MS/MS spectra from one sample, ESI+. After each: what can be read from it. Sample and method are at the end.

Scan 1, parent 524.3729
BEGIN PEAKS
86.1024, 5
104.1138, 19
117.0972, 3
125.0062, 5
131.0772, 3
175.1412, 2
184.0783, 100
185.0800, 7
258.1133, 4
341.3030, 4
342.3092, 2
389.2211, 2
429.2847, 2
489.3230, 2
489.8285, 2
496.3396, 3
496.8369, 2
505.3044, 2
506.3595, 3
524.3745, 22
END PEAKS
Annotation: Composition C26H55NO7P+; not identified further. Class: Glycerophospholipids. A better scan would help confirm this. Confidence 0.98. Elutes at 7.4 min.
Assigned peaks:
- 184.0783 = C12H10NO+
- 524.3745 = C26H55NO7P+ (precursor)

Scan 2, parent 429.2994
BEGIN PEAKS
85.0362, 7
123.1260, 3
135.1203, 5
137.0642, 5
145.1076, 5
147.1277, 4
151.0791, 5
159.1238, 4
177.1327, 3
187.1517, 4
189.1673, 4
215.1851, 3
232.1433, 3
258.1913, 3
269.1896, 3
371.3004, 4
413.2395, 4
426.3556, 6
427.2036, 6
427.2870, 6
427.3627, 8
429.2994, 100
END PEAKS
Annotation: Ion formula probably C25H42NaO4+. A better scan would help confirm this. Elutes at 7.0 min.

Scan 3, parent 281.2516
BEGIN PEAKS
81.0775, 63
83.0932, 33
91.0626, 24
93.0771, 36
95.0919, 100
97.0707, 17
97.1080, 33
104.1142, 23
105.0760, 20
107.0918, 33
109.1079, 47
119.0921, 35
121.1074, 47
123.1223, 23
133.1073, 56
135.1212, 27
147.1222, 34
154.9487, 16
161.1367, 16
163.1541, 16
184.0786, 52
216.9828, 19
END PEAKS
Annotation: Composition C18H33O2+; not identified further. Much of the strong signal is not assigned to this ion. Elutes at 6.8 min.

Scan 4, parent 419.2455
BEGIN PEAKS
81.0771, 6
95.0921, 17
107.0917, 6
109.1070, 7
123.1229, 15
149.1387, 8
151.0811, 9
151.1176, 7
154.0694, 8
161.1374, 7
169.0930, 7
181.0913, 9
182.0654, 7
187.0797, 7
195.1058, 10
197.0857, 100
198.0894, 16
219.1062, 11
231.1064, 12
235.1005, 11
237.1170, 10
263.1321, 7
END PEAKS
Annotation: Ion formula probably C24H35O6+. A better scan would help confirm this. Much of the strong signal is not assigned to this ion. Elutes at 6.9 min.

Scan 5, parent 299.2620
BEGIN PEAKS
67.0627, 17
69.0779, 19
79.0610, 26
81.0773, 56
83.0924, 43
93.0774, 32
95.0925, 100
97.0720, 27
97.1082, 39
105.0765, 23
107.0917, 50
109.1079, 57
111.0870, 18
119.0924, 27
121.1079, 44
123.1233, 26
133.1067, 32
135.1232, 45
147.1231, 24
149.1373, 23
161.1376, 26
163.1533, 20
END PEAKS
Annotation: Composition C18H35O3+; not identified further. This ion alone may not settle the call. Much of the strong signal is not assigned to this ion. Elutes at 6.8 min.

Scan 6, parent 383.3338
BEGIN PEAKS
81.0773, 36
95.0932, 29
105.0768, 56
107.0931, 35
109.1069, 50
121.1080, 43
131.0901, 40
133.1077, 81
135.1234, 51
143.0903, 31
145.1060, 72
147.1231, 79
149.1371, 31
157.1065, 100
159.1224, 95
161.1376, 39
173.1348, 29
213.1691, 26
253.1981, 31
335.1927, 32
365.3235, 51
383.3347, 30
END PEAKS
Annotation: Composition C27H43O+; not identified further. Much of the strong signal is not assigned to this ion. Elutes at 6.7 min.

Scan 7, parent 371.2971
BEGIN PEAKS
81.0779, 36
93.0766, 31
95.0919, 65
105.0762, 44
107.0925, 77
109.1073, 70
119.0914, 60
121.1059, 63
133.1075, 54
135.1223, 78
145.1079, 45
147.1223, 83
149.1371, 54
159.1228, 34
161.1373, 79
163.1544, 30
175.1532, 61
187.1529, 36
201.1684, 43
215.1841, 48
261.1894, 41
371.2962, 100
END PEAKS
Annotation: Ion formula probably C25H39O2+. A better scan would help confirm this. Much of the strong signal is not assigned to this ion. Elutes at 7.0 min.

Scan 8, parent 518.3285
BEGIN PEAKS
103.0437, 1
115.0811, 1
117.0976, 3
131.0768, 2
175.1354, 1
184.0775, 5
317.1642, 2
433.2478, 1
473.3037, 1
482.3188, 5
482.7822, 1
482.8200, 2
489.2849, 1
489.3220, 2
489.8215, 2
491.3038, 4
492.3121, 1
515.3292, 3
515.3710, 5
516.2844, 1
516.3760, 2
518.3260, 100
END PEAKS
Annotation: Ion formula probably C26H49NO7P+. Elutes at 7.1 min.

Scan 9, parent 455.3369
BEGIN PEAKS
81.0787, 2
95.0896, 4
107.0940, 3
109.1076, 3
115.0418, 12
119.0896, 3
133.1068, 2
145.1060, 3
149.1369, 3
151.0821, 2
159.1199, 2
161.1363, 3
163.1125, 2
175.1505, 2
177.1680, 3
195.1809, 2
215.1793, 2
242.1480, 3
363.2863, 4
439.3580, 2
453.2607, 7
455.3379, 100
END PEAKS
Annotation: Ion formula probably C24H48NaO6+. A better scan would help confirm this. Elutes at 7.3 min.

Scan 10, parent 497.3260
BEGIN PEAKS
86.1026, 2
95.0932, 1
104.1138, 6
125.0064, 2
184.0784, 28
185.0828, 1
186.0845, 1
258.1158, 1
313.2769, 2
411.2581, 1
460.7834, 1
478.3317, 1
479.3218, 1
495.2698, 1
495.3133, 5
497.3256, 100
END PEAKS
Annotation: Ion formula probably C29H46NaO5+. A better scan would help confirm this. Elutes at 6.9 min.

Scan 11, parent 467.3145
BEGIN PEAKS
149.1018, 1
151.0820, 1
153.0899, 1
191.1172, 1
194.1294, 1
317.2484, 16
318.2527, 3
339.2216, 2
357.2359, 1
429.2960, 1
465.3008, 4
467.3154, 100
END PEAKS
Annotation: Ion formula probably C28H44NaO4+. A better scan would help confirm this. Confidence 0.77. Elutes at 7.2 min.

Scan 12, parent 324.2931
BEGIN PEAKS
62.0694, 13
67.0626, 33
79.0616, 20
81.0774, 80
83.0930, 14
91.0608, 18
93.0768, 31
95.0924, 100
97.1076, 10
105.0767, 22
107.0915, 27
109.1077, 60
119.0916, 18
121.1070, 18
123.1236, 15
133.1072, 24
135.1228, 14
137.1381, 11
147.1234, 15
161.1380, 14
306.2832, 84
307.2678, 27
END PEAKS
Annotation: Composition C20H38NO2+; not identified further. A better scan would help confirm this. Much of the strong signal is not assigned to this ion. Elutes at 7.3 min.

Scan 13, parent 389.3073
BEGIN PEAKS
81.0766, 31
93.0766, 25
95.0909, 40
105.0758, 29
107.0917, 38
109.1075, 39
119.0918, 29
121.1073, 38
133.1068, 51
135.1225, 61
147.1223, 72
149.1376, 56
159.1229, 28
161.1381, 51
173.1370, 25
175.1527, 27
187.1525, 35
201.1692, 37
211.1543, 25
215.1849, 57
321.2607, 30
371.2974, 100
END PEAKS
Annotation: Composition C25H41O3+; not identified further. Much of the strong signal is not assigned to this ion. Elutes at 7.0 min.

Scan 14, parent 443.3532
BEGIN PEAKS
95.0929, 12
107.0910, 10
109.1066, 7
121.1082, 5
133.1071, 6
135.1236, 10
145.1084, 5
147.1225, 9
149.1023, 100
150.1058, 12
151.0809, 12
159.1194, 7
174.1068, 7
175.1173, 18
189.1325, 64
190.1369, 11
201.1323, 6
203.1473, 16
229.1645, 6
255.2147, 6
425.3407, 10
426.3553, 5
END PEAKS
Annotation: Composition C29H47O3+; not identified further. A better scan would help confirm this. Much of the strong signal is not assigned to this ion. Elutes at 6.7 min.

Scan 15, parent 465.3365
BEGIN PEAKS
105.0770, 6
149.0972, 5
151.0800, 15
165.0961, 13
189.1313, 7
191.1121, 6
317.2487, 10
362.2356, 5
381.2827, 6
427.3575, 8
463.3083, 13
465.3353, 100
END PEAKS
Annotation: Ion formula probably C29H46NaO3+. This ion alone may not settle the call. Elutes at 7.4 min.

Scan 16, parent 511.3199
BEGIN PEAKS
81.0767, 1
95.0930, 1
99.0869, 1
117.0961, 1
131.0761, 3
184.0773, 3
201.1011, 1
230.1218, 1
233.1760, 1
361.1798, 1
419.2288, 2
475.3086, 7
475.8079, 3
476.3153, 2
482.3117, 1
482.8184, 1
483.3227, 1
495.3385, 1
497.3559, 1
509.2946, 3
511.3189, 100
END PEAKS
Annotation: Ion formula probably C26H49NaO6P+. This ion alone may not settle the call. Elutes at 6.8 min.

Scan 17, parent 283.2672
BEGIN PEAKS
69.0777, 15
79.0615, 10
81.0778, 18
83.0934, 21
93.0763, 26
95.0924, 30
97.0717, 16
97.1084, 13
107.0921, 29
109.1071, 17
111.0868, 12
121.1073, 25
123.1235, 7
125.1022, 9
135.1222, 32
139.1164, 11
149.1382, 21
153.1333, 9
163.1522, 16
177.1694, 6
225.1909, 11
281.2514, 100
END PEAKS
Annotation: Ion formula probably C18H35O2+. Much of the strong signal is not assigned to this ion. Elutes at 7.2 min.

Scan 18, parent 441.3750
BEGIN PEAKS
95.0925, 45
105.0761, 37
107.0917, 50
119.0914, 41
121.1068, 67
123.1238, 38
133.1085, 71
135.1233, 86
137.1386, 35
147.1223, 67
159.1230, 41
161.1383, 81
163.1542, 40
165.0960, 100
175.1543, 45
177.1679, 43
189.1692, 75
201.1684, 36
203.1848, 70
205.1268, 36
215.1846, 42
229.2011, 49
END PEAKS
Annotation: Ion formula probably C30H49O2+. Much of the strong signal is not assigned to this ion. Elutes at 7.6 min.

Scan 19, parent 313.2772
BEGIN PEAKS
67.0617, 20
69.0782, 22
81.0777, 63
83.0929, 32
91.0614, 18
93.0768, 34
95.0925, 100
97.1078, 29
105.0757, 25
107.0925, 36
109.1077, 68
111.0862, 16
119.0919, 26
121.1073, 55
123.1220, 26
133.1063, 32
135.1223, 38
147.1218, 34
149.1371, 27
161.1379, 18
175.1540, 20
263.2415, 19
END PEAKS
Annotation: Ion formula probably C19H37O3+. A better scan would help confirm this. Much of the strong signal is not assigned to this ion. Elutes at 7.7 min.

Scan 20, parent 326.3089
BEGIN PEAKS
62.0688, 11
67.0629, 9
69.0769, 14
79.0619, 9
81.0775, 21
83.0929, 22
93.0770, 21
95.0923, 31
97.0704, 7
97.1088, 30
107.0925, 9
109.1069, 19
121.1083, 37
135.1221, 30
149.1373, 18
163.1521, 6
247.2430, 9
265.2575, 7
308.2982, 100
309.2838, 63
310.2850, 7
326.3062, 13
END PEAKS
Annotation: C20H40NO2+; most likely C20H39NO2 as [M+H]+. No structure assigned. Elutes at 7.7 min.

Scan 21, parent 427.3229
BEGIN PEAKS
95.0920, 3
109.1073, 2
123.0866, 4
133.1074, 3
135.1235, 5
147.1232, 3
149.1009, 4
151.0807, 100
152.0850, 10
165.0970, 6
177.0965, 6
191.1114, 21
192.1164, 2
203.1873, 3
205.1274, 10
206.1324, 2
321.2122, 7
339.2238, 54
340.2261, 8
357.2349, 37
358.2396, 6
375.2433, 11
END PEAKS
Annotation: C28H43O3+; most likely C28H42O3 as [M+H]+. No structure assigned. Much of the strong signal is not assigned to this ion. Elutes at 7.2 min.

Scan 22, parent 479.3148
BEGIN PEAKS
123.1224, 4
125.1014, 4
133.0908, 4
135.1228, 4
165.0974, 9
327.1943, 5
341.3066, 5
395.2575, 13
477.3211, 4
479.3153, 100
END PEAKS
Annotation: Ion formula probably C29H44NaO4+. A better scan would help confirm this. Elutes at 7.6 min.

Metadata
Organism or sample type: Mus musculus
Instrument: impact
Study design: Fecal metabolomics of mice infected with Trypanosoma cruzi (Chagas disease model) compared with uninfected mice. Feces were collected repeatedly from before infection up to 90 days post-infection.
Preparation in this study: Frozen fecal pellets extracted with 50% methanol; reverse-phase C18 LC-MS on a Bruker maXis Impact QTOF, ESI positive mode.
Run details: material: feces; health: Chagas disease (infected); infection phase: post; extract: 50% methanol; treatment: Trypanosoma cruzi infection (CL+Luc); latitude and longitude as deposited: 32.84 N, 117.26 W; method: LC-MS C18 positive ESI, maXis Impact; time: day 21 post-infection
